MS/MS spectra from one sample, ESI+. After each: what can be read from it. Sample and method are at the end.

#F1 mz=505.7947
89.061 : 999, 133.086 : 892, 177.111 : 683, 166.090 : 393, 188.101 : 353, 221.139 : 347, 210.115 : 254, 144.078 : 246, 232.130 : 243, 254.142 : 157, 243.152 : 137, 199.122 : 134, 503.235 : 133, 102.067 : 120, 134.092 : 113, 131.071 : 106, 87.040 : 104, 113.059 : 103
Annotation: Low-mass fragments fit 133.086 C6H13O3+, 131.071 C6H11O3+. Retention time: 3.3 min.

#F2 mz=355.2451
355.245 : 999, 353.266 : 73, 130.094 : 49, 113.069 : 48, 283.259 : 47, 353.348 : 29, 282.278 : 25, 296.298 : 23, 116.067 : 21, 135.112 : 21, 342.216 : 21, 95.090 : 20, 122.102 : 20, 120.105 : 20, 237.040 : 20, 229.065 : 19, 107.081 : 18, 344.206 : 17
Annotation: Low-mass fragments fit 107.081 C3H11N2O2+. Retention time: 6.2 min.

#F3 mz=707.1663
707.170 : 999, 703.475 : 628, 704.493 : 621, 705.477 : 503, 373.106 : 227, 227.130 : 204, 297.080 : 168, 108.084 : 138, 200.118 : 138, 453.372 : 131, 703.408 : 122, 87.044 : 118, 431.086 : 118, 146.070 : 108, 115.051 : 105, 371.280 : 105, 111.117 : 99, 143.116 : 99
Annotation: Low-mass fragments fit 111.117 C8H15+, 87.044 C4H7O2+. Retention time: 8.4 min.

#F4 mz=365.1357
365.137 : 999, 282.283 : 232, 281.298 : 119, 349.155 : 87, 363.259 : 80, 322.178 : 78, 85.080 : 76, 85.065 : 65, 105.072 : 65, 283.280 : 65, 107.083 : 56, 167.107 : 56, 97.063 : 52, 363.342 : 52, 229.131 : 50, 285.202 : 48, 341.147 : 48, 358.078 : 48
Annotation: Low-mass fragments fit 167.107 C10H15O2+, 85.065 C5H9O+. Retention time: 5.9 min.

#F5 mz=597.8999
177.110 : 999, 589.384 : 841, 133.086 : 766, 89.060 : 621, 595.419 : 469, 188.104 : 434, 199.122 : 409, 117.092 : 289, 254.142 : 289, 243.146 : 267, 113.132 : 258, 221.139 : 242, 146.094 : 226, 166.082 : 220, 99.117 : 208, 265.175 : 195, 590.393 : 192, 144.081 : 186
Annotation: Low-mass fragments fit 144.081 C10H10N+, 133.086 C6H13O3+, 117.092 C6H13O2+, 113.132 C8H17+, 99.117 C7H15+, 89.060 C4H9O2+. Retention time: 6.0 min.

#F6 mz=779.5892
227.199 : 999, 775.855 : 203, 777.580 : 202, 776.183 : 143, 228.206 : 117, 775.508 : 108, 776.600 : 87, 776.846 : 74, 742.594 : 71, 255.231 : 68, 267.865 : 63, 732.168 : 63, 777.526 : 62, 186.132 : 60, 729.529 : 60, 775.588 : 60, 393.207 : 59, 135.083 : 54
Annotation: Best ion formula, uncertain: C42H83O12+. Another ion of the same compound would help confirm this. Retention time: 8.8 min.

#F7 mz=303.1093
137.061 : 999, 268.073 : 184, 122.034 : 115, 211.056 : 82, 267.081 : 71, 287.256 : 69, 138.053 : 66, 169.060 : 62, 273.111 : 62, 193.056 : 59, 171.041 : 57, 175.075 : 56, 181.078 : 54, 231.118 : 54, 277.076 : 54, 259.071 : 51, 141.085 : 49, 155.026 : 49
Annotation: Losses from the precursor: H2O + NH3 to 268.073. Low-mass fragments fit 169.060 C7H9N2O3+, 137.061 C8H9O2+, 122.034 C5H4N3O+. Retention time: 1.8 min.

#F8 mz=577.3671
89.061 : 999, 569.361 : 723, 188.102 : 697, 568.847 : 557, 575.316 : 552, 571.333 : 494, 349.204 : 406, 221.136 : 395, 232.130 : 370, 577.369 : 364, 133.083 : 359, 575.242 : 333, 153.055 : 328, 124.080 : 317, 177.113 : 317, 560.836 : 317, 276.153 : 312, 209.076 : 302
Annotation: Low-mass fragments fit 153.055 C8H9O3+. Retention time: 3.4 min.

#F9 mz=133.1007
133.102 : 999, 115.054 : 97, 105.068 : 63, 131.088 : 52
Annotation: Best ion formula, uncertain: C10H13+. Retention time: 3.4 min.

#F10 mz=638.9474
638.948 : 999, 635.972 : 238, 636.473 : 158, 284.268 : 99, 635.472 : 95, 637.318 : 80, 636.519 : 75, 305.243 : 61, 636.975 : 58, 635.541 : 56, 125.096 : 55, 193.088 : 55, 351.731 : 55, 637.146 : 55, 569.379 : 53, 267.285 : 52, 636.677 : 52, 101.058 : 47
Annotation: Low-mass fragments fit 125.096 C8H13O+. Retention time: 9.6 min.

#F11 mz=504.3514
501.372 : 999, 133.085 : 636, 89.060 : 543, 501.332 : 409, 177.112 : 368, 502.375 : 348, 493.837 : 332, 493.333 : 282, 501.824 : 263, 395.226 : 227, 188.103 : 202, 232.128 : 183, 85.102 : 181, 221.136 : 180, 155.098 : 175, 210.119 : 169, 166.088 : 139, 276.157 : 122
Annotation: Low-mass fragments fit 89.060 C4H9O2+, 85.102 C6H13+. Retention time: 6.9 min.

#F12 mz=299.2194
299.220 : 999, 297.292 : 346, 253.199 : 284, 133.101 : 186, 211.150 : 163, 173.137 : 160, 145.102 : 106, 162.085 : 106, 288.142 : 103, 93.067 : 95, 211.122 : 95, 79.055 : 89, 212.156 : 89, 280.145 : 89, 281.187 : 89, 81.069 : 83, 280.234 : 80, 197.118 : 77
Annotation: No confident match or formula. Retention time: 5.3 min.

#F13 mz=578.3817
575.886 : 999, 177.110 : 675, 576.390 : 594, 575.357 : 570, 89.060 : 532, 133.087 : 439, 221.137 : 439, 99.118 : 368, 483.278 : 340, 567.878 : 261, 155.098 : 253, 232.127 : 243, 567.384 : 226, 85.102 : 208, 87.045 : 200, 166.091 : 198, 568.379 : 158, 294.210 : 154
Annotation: Low-mass fragments fit 89.060 C4H9O2+. Retention time: 6.0 min.

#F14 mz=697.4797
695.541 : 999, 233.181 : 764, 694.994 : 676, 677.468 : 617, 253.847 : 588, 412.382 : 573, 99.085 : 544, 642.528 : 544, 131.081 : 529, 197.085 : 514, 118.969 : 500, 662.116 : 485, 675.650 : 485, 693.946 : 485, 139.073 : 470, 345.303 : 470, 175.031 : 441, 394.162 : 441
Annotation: Best ion formula, uncertain: C39H70O8P+. Retention time: 9.3 min.

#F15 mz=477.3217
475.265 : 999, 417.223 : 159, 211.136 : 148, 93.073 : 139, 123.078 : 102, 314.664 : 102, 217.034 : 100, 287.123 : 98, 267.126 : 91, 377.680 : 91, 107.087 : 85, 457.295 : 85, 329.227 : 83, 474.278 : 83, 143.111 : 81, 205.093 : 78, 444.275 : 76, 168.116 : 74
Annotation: Unassigned. Retention time: 4.2 min.

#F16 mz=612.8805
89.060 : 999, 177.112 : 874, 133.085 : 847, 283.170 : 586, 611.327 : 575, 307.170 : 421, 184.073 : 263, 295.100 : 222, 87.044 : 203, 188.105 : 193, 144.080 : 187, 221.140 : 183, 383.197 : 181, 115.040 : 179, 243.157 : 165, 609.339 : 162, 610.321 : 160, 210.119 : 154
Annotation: Low-mass fragments fit 89.060 C4H9O2+, 87.044 C4H7O2+. Retention time: 3.5 min.

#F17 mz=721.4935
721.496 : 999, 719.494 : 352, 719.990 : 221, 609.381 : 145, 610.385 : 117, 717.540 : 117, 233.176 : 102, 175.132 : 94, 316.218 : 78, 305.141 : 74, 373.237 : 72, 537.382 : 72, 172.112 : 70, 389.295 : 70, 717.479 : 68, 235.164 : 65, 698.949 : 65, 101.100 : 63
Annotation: Low-mass fragments fit 172.112 C12H14N+. Retention time: 8.7 min.

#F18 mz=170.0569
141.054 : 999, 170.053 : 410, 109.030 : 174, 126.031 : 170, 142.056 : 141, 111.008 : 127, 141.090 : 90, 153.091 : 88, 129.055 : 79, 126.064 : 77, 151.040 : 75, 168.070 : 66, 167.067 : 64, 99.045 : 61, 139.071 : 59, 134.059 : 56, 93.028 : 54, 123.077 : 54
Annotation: Low-mass fragments fit 129.055 C6H9O3+, 111.008 C5H3O3+, 99.045 C5H7O2+. Retention time: 1.7 min.

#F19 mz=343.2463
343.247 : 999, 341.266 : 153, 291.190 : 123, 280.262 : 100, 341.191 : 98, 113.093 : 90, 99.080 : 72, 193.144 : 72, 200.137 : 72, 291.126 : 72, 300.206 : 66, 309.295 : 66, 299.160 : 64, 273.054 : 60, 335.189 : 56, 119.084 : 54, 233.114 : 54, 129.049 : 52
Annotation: Best ion formula, uncertain: C19H35O5+. A better scan would help confirm this. Retention time: 5.4 min.

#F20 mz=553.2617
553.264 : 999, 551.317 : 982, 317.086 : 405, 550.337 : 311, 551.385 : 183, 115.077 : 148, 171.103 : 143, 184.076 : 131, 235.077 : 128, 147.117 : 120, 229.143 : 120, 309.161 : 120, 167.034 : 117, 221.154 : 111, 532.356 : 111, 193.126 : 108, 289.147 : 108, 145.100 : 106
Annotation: Best ion formula, uncertain: C26H42NaO11+. Retention time: 4.6 min.

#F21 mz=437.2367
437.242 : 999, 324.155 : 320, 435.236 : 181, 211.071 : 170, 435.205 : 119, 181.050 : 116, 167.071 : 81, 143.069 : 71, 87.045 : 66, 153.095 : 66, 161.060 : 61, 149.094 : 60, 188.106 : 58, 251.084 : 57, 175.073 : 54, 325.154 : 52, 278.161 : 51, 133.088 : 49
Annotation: Low-mass fragments fit 87.045 C4H7O2+. Retention time: 3.1 min.

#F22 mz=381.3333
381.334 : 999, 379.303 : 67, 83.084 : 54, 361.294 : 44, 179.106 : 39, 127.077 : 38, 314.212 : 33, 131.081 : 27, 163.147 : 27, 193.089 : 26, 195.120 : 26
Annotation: Ion formula C22H46NaO3+; adduct and structure open. Another ion of the same compound would help confirm this. Retention time: 8.4 min.
